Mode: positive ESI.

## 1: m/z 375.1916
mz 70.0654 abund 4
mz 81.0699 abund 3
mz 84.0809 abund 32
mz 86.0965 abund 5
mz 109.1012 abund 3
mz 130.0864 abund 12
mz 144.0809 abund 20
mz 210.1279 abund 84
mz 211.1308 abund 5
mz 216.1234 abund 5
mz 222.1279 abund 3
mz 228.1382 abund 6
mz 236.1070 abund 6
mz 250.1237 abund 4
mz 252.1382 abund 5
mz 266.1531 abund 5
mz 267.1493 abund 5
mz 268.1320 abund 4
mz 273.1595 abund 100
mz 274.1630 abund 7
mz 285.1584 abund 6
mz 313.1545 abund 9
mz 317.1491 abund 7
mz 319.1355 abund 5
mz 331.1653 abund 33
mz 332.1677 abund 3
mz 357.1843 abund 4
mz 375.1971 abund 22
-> Ion C20H27N2O5+, likely [M+H]+ of C20H26N2O5; structure open. This scan alone may not settle the call. Estimated probability 0.72. tR 206 s.
Peaks:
  331.1653: C18H23N2O4+
  317.1491: C17H21N2O4+
  313.1545: C18H21N2O3+
  285.1584: C17H21N2O2+
  273.1595: C16H21N2O2+
  267.1493: C17H19N2O+
  266.1531: C18H20NO+
  252.1382: C17H18NO+
  228.1382: C15H18NO+
  216.1234: C10H18NO4+
  210.1279: C15H16N+
  144.0809: C10H10N+
  130.0864: C6H12NO2+
  86.0965: C5H12N+
  84.0809: C5H10N+
  70.0654: C4H8N+

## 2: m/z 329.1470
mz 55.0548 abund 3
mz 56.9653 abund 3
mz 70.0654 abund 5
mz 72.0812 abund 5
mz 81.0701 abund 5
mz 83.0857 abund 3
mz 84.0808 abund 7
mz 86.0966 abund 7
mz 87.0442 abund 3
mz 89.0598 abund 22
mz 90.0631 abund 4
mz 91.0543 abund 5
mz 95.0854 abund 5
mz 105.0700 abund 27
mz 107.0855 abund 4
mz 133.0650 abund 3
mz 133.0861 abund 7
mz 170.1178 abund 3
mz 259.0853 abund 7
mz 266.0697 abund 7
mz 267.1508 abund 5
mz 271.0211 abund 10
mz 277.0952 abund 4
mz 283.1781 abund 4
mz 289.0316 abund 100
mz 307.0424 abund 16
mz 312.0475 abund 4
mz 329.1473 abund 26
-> Composition C16H22N2NaO4+; not identified further. This ion alone may not settle the call. tR 212 s.

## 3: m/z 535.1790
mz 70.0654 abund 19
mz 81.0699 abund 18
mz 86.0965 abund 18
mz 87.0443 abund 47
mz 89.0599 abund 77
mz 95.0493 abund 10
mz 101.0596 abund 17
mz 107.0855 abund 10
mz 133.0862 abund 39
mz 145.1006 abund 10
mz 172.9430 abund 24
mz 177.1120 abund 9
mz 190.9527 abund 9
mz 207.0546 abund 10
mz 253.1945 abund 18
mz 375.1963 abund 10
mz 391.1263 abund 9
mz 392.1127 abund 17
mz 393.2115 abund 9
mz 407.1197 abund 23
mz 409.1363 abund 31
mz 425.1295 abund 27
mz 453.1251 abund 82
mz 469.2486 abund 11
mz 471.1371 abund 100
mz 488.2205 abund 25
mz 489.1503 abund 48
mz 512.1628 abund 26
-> Low-mass fragments fit 145.1006 C11H13+, 107.0855 C8H11+, 95.0493 C6H7O+, 89.0599 C4H9O2+, 87.0443 C4H7O2+, 86.0965 C5H12N+, 81.0699 C6H9+, 70.0654 C4H8N+. No confident formula. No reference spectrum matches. tR 208 s.

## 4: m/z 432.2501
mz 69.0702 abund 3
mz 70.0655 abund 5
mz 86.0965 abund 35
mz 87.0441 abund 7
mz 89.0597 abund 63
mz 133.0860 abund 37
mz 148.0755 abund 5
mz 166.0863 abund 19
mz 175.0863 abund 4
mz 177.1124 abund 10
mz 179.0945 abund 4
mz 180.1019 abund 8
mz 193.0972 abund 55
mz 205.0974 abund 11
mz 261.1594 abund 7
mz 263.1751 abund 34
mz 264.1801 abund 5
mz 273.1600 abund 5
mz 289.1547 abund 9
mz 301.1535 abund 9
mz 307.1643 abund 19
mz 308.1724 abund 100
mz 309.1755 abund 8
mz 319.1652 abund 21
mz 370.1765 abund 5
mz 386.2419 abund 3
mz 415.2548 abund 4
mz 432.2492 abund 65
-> Low-mass fragments fit 89.0597 C4H9O2+, 87.0441 C4H7O2+, 86.0965 C5H12N+. Ranked ion formulas (unconfirmed): C23H34N3O5+ 0.32. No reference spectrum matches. tR 210 s.

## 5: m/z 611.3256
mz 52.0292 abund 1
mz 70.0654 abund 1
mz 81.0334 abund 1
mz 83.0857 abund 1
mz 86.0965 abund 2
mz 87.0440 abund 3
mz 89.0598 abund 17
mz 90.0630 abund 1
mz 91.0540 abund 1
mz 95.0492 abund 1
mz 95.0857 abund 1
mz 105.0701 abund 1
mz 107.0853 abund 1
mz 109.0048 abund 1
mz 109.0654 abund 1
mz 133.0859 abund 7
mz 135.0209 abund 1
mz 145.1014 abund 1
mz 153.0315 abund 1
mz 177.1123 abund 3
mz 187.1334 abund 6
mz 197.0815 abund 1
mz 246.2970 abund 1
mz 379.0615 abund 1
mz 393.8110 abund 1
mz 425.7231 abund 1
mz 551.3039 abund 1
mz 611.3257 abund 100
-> Low-mass fragments fit 89.0598 C4H9O2+, 87.0440 C4H7O2+, 86.0965 C5H12N+, 70.0654 C4H8N+. No confident formula. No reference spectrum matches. tR 202 s.

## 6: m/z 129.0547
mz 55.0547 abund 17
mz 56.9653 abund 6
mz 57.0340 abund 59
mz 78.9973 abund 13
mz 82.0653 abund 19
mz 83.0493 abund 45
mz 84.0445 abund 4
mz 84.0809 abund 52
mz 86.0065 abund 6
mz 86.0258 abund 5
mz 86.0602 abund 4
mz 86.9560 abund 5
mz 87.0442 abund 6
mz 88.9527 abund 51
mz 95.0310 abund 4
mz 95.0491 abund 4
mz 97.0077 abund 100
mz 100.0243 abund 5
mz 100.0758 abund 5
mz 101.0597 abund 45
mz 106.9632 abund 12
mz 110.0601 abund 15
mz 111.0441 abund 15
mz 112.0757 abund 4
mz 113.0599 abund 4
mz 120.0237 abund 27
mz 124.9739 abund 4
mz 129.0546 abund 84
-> Precursor loses H2O to 111.0441, CO to 101.0597, CH2O2 to 83.0493, C2H2O3 to 55.0547. Low-mass fragments fit 87.0442 C4H7O2+, 83.0493 C5H7O+, 57.0340 C3H5O+, 55.0547 C4H7+. No confident formula. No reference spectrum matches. tR 208 s.

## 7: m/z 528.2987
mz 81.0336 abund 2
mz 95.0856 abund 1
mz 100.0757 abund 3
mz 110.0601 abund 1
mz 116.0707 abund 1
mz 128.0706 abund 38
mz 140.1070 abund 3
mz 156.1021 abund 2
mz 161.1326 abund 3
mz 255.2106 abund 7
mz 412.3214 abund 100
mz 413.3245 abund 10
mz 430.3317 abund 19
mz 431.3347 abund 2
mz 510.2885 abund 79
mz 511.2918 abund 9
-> Ion C27H46NO7S+, likely [M+H]+ of C27H45NO7S; structure open. Estimated probability 0.96. tR 203 s.
Peaks:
  510.2885: C27H44NO6S+
  430.3317: C27H44NO3+
  255.2106: C19H27+
  128.0706: C6H10NO2+

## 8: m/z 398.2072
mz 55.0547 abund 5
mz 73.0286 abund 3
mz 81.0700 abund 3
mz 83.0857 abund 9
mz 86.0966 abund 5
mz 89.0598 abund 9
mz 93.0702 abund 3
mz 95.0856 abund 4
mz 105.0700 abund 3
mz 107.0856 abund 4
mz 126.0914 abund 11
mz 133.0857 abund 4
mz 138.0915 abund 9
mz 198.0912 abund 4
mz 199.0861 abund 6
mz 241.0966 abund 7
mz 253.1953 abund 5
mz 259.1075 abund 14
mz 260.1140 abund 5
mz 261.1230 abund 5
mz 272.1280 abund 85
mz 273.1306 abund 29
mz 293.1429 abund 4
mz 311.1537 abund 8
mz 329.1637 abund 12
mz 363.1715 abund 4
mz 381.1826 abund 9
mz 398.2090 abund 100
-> Tentative composition C22H28N3O4+. Estimated probability 0.63. tR 206 s.
Peaks:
  398.2090: C22H28N3O4+ precursor
  381.1826: C22H25N2O4+
  363.1715: C22H23N2O3+
  272.1280: C16H18NO3+
  261.1230: C14H17N2O3+
  259.1075: C14H15N2O3+
  253.1953: C19H25+
  241.0966: C14H13N2O2+
  199.0861: C12H11N2O+
  198.0912: C13H12NO+
  138.0915: C8H12NO+
  126.0914: C7H12NO+
  107.0856: C8H11+
  105.0700: C8H9+
  95.0856: C7H11+
  86.0966: C5H12N+
  83.0857: C6H11+
  81.0700: C6H9+
  73.0286: C3H5O2+
  55.0547: C4H7+

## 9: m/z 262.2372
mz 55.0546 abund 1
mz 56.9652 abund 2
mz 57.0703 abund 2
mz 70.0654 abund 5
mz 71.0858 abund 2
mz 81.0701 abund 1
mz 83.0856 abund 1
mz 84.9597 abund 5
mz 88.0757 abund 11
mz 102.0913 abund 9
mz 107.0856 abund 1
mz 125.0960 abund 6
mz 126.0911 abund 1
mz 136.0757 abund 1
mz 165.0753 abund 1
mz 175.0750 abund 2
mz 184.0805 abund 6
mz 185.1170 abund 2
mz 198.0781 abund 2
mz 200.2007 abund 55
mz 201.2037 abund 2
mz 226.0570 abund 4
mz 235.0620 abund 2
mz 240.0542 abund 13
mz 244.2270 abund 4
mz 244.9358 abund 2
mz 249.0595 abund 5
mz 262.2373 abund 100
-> Tentative composition C14H32NO3+. This scan alone may not settle the call. Estimated probability 0.89. tR 218 s.
Peaks:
  262.2373: C14H32NO3+ precursor
  244.2270: C14H30NO2+
  200.2007: C12H26NO+
  125.0960: C8H13O+
  102.0913: C5H12NO+
  88.0757: C4H10NO+
  70.0654: C4H8N+

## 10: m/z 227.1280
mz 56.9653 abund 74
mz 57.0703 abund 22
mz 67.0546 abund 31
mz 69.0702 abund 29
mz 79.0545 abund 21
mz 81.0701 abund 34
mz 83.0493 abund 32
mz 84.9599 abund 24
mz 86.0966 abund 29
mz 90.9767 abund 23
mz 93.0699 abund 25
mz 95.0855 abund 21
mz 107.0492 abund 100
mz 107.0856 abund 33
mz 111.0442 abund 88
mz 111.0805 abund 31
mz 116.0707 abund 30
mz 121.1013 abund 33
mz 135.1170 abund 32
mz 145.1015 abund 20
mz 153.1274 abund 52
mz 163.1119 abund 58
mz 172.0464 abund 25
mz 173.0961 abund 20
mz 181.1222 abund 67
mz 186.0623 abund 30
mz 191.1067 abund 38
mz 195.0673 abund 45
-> Precursor loses 2 H2O to 191.1067, CH2O2 to 181.1222, CH2O2 + H2O to 163.1119, C2H2O3 to 153.1274. Low-mass fragments fit 163.1119 C11H15O+, 135.1170 C10H15+, 121.1013 C9H13+, 111.0442 C6H7O2+, 107.0856 C8H11+, 95.0855 C7H11+, 93.0699 C7H9+, 86.0966 C5H12N+, 83.0493 C5H7O+, 81.0701 C6H9+, 79.0545 C6H7+, 69.0702 C5H9+, 67.0546 C5H7+, 57.0703 C4H9+. No confident formula. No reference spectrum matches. tR 209 s.

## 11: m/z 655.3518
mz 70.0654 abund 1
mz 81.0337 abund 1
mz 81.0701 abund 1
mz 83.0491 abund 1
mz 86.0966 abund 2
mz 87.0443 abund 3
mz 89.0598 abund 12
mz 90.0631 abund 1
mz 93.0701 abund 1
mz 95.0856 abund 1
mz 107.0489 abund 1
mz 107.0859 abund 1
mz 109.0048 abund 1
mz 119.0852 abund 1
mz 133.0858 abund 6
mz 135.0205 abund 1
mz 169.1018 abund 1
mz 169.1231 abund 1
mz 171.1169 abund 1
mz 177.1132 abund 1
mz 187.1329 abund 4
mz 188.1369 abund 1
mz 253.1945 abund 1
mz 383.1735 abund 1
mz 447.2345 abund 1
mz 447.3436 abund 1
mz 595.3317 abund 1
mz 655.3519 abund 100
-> Low-mass fragments fit 169.1231 C10H17O2+, 169.1018 C13H13+, 119.0852 C9H11+, 95.0856 C7H11+, 89.0598 C4H9O2+, 87.0443 C4H7O2+, 86.0966 C5H12N+, 81.0337 C5H5O+, 70.0654 C4H8N+. No confident formula. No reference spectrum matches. tR 206 s.

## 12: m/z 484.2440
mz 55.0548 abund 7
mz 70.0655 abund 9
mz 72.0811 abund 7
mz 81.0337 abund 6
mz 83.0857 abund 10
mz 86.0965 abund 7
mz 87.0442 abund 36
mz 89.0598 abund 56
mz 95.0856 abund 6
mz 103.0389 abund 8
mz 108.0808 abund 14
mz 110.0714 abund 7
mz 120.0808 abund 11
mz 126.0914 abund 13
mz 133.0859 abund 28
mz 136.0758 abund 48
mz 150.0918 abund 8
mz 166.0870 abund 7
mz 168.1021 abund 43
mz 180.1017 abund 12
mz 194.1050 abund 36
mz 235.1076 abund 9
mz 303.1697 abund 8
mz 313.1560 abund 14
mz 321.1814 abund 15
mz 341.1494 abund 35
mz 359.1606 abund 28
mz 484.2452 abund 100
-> Tentative composition C26H34N3O6+. Estimated probability 0.63. tR 201 s.
Peaks:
  484.2452: C26H34N3O6+ precursor
  359.1606: C19H23N2O5+
  341.1494: C19H21N2O4+
  321.1814: C17H25N2O4+
  313.1560: C18H21N2O3+
  303.1697: C17H23N2O3+
  235.1076: C12H15N2O3+
  194.1050: C10H14N2O2+•
  180.1017: C10H14NO2+
  168.1021: C9H14NO2+
  166.0870: C9H12NO2+
  150.0918: C9H12NO+
  136.0758: C8H10NO+
  126.0914: C7H12NO+
  120.0808: C8H10N+
  110.0714: C5H8N3+
  108.0808: C7H10N+
  103.0389: C4H7O3+
  95.0856: C7H11+
  87.0442: C4H7O2+
  86.0965: C5H12N+
  83.0857: C6H11+
  81.0337: C5H5O+
  72.0811: C4H10N+
  70.0655: C4H8N+
  55.0548: C4H7+

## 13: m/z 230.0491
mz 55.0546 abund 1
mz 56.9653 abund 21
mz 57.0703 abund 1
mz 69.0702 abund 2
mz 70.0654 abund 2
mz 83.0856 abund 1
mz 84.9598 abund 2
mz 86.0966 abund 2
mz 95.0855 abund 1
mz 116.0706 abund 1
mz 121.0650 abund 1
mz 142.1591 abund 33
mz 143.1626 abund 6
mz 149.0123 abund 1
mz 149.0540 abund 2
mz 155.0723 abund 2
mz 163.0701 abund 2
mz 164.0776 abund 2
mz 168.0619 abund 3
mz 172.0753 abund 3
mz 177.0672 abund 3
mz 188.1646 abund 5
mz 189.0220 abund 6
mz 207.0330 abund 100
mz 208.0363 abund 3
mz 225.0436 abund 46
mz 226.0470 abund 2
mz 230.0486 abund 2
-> Reads as siloxane background ion. Estimated probability 0.95. tR 213 s.

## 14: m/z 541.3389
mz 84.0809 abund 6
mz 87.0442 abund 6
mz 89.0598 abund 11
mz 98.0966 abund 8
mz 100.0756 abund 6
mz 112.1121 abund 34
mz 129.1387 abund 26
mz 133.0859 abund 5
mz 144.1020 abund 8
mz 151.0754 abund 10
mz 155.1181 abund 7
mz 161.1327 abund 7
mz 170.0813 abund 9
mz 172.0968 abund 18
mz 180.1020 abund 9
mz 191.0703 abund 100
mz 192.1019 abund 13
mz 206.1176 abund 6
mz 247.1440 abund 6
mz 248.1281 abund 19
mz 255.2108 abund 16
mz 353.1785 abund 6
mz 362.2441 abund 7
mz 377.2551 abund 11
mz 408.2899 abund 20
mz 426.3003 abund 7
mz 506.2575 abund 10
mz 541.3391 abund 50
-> Ion C30H45N4O5+, likely [M+H]+ of C30H44N4O5; structure open. Estimated probability 0.86. tR 211 s.
Peaks:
  541.3391: C30H45N4O5+ precursor
  426.3003: C27H40NO3+
  408.2899: C27H38NO2+
  377.2551: C20H33N4O3+
  362.2441: C20H32N3O3+
  255.2108: C19H27+
  248.1281: C14H18NO3+
  247.1440: C14H19N2O2+
  206.1176: C12H16NO2+
  192.1019: C11H14NO2+
  191.0703: C11H11O3+
  180.1020: C10H14NO2+
  172.0968: C8H14NO3+
  170.0813: C8H12NO3+
  161.1327: C12H17+
  155.1181: C8H15N2O+
  151.0754: C9H11O2+
  144.1020: C7H14NO2+
  129.1387: C7H17N2+
  112.1121: C7H14N+
  100.0756: C5H10NO+
  98.0966: C6H12N+
  87.0442: C4H7O2+
  84.0809: C5H10N+

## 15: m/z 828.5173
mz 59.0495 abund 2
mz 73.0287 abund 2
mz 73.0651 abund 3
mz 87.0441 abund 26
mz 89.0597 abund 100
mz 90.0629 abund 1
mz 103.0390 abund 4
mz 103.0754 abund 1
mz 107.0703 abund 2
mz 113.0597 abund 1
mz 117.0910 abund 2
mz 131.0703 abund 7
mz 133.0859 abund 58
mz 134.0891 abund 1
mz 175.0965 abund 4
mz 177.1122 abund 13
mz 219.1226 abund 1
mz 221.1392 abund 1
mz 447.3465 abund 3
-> Likely OCCOCCOCCOCCOCCOCCOCCOCCOCCOCCOCCOCCOCCOCCOCCOCCOCCOCCO (C36H74O19, [M+NH4]+). Estimated probability 0.70. tR 204 s.
Chance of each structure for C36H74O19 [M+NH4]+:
  OCCOCCOCCOCCOCCOCCOCCOCCOCCOCCOCCOCCOCCOCCOCCOCCOCCOCCO (70%)
  none of these (30%)
Peaks:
  177.1122: C8H17O4+ from *CCOCCOCCOCCO
  131.0703: C6H11O3+
  89.0597: C4H9O2+ from *CCOCCO
  87.0441: C4H7O2+

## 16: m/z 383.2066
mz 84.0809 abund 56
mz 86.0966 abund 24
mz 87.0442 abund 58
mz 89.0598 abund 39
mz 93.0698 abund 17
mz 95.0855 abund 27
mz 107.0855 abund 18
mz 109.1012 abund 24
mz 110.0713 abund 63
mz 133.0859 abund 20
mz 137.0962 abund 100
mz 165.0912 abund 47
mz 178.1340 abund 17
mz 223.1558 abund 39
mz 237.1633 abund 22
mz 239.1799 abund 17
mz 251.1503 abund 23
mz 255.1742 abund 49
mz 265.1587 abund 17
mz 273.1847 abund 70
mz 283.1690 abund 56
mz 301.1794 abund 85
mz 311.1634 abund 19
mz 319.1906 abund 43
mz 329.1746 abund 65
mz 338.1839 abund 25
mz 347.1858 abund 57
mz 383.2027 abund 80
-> Precursor loses 2 H2O to 347.1858, 3 H2O to 329.1746, CH2O2 + H2O to 319.1906. Low-mass fragments fit 109.1012 C8H13+, 107.0855 C8H11+, 95.0855 C7H11+, 93.0698 C7H9+, 89.0598 C4H9O2+, 87.0442 C4H7O2+, 86.0966 C5H12N+, 84.0809 C5H10N+. No confident formula. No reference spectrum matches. tR 203 s.

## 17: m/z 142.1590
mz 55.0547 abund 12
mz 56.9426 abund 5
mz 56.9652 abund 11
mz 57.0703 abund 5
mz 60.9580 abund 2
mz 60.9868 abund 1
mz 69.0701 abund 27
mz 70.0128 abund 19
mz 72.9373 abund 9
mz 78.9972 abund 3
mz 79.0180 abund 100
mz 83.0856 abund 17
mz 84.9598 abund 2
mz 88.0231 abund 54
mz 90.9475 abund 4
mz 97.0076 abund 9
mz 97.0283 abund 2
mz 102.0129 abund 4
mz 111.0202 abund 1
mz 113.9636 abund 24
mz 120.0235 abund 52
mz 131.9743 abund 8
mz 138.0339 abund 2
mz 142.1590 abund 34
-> Composition C9H20N+; not identified further. Much of the strong signal is not assigned to this ion. tR 215 s.

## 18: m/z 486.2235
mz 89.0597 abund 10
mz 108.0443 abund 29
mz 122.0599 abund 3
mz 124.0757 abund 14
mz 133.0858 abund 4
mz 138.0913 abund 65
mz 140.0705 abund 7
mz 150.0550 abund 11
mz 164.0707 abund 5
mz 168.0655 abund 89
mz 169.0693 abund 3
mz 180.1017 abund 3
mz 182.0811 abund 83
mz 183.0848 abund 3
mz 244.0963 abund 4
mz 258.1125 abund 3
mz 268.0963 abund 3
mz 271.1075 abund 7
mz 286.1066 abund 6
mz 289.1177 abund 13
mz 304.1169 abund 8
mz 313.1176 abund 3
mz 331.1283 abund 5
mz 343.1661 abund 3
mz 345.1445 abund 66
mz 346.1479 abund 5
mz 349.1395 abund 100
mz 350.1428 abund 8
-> Low-mass fragments fit 89.0597 C4H9O2+. Ranked ion formulas (unconfirmed): C25H32N3O7+ 0.14. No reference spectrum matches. tR 216 s.

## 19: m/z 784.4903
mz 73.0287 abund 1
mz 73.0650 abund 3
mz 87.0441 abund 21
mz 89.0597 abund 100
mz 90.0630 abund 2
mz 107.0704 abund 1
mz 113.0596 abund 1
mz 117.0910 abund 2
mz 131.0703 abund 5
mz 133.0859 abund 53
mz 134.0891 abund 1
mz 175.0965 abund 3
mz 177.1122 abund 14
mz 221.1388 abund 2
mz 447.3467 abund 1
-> Likely HO-PEG17-OH, OCCOCCOCCOCCOCCOCCOCCOCCOCCOCCOCCOCCOCCOCCOCCOCCOCCO (C34H70O18, [M+NH4]+). Estimated probability 0.87. tR 199 s.
Chance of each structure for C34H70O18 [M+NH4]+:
  HO-PEG17-OH, OCCOCCOCCOCCOCCOCCOCCOCCOCCOCCOCCOCCOCCOCCOCCOCCOCCO (87%)
  none of these (13%)
Peaks:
  177.1122: C8H17O4+ from *CCOCCOCCOCCO
  131.0703: C6H11O3+
  89.0597: C4H9O2+ from *CCOCCO
  87.0441: C4H7O2+

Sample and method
Organism or sample type: Homo sapiens
MS platform: Q Exactive
Study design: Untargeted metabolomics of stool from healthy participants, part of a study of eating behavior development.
Method: C18 RP-UHPLC, Q Exactive, positive mode
Clinical group: healthy
Extract: ethanol-water (9:1)
Material: stool
Dataset: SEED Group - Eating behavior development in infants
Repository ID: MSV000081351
